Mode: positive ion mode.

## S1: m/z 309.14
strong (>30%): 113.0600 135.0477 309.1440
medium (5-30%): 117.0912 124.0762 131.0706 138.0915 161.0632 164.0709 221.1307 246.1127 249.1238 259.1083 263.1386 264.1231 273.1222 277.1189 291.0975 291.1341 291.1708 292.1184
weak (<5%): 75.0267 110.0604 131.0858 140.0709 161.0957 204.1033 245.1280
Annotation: By mass alone: 138.0915 C8H12NO+, 124.0762 C7H10NO+. No formula scored well. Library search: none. Retention 194 s.

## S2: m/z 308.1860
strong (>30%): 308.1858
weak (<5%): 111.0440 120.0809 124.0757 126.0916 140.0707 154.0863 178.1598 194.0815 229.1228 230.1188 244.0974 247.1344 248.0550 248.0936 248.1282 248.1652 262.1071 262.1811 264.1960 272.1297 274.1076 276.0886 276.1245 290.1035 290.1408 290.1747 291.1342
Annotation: By mass alone: 154.0863 C8H12NO2+, 140.0707 C7H10NO2+, 126.0916 C7H12NO+, 124.0757 C7H10NO+, 120.0809 C8H10N+, 111.0440 C6H7O2+. Possible markers: 120.0809 (phenylalanine immonium). No formula scored well. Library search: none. Retention 198 s.

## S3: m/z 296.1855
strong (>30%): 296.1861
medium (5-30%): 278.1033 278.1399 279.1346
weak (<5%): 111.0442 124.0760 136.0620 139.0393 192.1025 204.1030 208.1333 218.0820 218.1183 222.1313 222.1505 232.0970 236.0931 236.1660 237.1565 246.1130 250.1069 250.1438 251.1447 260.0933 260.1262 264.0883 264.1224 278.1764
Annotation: By mass alone: 139.0393 C7H7O3+, 136.0620 C5H6N5+, 124.0760 C7H10NO+, 111.0442 C6H7O2+. Possible markers: 136.0620 (protonated adenine). No formula scored well. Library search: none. Retention 188 s.

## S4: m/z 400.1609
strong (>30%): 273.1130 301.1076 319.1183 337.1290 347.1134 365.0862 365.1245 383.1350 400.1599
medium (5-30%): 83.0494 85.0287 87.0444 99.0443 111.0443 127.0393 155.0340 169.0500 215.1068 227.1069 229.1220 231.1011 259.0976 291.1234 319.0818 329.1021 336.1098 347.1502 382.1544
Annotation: By mass alone: 169.0500 C8H9O4+, 155.0340 C7H7O4+, 127.0393 C6H7O3+, 111.0443 C6H7O2+, 99.0443 C5H7O2+, 87.0444 C4H7O2+, 85.0287 C4H5O2+, 83.0494 C5H7O+. No formula scored well. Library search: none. Retention 196 s.

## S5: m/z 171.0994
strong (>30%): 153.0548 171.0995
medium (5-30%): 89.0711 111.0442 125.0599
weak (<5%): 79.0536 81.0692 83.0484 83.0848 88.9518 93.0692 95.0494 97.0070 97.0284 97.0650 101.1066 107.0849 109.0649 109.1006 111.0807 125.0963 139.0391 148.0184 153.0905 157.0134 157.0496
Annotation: By mass alone: 125.0599 C7H9O2+, 111.0442 C6H7O2+, 95.0494 C6H7O+. No formula scored well. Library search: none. Retention 186 s.

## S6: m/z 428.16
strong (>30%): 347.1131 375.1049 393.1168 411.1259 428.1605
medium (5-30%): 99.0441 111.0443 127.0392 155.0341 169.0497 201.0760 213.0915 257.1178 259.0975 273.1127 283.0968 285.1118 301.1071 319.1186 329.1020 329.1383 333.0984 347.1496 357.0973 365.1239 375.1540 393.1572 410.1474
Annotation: Likely metal adduct ion. A better scan would help confirm this. Estimated probability 0.73. Retention 191 s.

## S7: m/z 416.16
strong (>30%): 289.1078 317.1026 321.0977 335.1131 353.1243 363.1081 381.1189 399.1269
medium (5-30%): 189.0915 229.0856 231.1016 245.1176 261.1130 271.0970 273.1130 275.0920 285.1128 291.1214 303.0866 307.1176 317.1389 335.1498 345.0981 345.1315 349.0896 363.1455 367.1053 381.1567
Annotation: No formula scored well. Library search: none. Retention 199 s.

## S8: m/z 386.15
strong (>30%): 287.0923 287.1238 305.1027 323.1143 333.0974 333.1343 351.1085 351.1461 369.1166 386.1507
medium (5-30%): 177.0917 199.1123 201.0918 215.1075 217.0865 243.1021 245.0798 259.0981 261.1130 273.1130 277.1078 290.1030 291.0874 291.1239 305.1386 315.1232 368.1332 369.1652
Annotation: Likely calcium adduct ion: CaC16H28NO7+. Estimated probability 0.64. Retention 198 s.

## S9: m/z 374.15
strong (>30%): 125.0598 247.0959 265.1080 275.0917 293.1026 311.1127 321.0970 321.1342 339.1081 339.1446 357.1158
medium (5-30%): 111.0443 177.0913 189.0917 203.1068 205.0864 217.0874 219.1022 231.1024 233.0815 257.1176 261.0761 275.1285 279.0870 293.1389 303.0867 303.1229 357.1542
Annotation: Likely calcium adduct ion: CaC15H28NO7+. Estimated probability 0.87. Retention 187 s.

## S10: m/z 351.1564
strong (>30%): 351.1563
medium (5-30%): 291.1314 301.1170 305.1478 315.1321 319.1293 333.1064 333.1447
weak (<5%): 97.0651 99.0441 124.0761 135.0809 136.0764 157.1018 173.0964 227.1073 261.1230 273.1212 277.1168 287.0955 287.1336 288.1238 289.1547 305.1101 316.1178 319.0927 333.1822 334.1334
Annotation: By mass alone: 157.1018 C12H13+, 136.0764 C8H10NO+, 135.0809 C9H11O+, 124.0761 C7H10NO+, 99.0441 C5H7O2+, 97.0651 C6H9O+. No formula scored well. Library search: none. Retention 189 s.

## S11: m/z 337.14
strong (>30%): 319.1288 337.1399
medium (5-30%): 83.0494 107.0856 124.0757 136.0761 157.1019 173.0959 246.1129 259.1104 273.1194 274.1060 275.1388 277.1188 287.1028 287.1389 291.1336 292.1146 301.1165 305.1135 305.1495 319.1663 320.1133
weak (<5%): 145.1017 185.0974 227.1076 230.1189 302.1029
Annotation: By mass alone: 157.1019 C12H13+, 145.1017 C11H13+, 136.0761 C8H10NO+, 124.0757 C7H10NO+, 107.0856 C8H11+, 83.0494 C5H7O+. Possible markers: 136.0761 (tyrosine immonium). No formula scored well. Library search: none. Retention 191 s.

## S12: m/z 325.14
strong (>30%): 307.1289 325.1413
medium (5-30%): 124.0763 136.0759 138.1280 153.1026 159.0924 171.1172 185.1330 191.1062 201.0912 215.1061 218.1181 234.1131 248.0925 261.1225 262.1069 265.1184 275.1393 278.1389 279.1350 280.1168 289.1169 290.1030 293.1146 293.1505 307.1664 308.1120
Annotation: By mass alone: 171.1172 C13H15+, 159.0924 C10H11N2+, 153.1026 C8H13N2O+, 138.1280 C9H16N+, 136.0759 C8H10NO+, 124.0763 C7H10NO+. Possible markers: 159.0924 (tryptophan immonium), 136.0759 (tyrosine immonium). No formula scored well. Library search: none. Retention 189 s.

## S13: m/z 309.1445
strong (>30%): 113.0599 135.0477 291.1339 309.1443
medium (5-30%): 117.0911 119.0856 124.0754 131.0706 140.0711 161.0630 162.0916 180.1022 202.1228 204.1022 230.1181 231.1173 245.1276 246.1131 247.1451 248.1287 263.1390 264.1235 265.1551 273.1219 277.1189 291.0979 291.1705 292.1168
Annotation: By mass alone: 140.0711 C7H10NO2+, 131.0706 C6H11O3+, 124.0754 C7H10NO+, 119.0856 C9H11+, 117.0911 C6H13O2+, 113.0599 C6H9O2+. No formula scored well. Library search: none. Retention 188 s.

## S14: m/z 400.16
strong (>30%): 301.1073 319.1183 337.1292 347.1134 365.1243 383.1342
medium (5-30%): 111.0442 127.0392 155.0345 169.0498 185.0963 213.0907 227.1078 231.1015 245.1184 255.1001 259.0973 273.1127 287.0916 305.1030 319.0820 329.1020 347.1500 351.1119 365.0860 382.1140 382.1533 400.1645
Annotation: By mass alone: 169.0498 C8H9O4+, 155.0345 C7H7O4+, 127.0392 C6H7O3+, 111.0442 C6H7O2+. No formula scored well. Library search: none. Retention 202 s.

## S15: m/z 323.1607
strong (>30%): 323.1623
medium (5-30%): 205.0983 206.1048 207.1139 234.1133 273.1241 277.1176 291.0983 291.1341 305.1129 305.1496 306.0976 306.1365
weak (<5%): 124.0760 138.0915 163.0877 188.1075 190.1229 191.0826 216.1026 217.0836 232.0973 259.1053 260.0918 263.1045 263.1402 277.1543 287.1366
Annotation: By mass alone: 138.0915 C8H12NO+, 124.0760 C7H10NO+. No formula scored well. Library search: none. Retention 193 s.

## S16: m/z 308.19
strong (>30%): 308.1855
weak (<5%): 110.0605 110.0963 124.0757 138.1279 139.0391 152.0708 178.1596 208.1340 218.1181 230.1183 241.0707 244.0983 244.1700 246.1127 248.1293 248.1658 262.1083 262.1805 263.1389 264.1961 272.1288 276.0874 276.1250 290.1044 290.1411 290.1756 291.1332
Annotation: By mass alone: 138.1279 C9H16N+, 110.0963 C7H12N+. No formula scored well. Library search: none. Retention 186 s.

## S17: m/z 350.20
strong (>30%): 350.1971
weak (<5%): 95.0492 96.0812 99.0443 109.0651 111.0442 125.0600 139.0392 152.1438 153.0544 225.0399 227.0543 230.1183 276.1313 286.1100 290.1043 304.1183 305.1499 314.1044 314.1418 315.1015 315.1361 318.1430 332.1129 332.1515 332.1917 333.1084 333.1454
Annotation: By mass alone: 152.1438 C10H18N+, 139.0392 C7H7O3+, 125.0600 C7H9O2+, 111.0442 C6H7O2+, 109.0651 C7H9O+, 99.0443 C5H7O2+, 96.0812 C6H10N+, 95.0492 C6H7O+. No formula scored well. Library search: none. Retention 190 s.

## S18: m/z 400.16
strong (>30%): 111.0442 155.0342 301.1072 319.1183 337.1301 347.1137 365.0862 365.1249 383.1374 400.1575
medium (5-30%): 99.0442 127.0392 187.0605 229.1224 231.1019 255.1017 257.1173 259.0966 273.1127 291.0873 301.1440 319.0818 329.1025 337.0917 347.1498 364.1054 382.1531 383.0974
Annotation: By mass alone: 155.0342 C7H7O4+, 127.0392 C6H7O3+, 111.0442 C6H7O2+, 99.0442 C5H7O2+. No formula scored well. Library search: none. Retention 186 s.

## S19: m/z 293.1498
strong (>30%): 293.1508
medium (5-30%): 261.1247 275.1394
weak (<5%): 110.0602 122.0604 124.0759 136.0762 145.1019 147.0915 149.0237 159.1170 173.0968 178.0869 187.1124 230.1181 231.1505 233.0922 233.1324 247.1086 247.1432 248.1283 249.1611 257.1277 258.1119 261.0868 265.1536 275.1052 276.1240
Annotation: By mass alone: 159.1170 C12H15+, 147.0915 C9H11N2+, 145.1019 C11H13+, 136.0762 C8H10NO+, 124.0759 C7H10NO+, 122.0604 C7H8NO+, 110.0602 C6H8NO+. No formula scored well. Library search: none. Retention 187 s.

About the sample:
Source given for the study: environmental samples
Instrument: Q Exactive
Preparation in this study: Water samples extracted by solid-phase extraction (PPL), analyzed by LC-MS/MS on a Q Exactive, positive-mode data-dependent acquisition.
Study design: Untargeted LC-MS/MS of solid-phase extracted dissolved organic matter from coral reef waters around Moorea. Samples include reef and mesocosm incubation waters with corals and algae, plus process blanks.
Extract: solid-phase extraction (PPL)
Material: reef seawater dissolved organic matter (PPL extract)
Setting: coral reef, Moorea
Study: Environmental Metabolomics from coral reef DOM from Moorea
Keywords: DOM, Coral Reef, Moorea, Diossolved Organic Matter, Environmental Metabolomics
